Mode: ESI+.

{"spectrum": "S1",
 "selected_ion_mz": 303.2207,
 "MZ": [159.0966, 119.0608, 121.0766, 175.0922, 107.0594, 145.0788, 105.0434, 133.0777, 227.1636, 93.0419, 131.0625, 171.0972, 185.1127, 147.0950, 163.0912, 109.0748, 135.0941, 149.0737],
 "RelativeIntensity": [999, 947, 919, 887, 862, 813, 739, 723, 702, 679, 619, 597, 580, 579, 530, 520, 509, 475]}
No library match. Formula: undetermined. Elutes at 6.2 min.

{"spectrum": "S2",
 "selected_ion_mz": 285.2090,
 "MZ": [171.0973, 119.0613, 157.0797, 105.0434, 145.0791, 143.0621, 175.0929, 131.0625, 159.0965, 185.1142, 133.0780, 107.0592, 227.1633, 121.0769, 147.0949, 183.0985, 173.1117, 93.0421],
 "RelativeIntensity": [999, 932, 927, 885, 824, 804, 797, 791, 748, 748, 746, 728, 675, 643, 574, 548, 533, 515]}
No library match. Formula: undetermined. Elutes at 6.2 min.

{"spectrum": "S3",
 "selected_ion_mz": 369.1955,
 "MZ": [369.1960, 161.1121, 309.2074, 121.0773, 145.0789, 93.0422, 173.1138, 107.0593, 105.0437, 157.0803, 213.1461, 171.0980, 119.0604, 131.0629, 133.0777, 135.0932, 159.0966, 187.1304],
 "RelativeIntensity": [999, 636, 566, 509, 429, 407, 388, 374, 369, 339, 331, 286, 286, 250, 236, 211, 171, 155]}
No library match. Formula: undetermined. Fragments with one fitting formula: 119.0604 C7H7N2+. Elutes at 6.3 min.

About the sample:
Species: Sarcophyton glaucum
Instrument: maXis
Preparation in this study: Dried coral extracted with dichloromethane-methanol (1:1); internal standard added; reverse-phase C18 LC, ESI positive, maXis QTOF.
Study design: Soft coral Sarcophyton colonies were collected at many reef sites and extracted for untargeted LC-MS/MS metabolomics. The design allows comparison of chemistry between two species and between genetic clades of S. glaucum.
Genotype: clade D
Material: soft coral tissue, dried
Extract: dichloromethane-methanol (1:1)
Latitude and longitude as deposited: 7.70 N, 134.56 E
Method: C18 reverse phase, ESI positive, maXis
Project: Sarcophyton coral samples from Palau
Keywords: coral
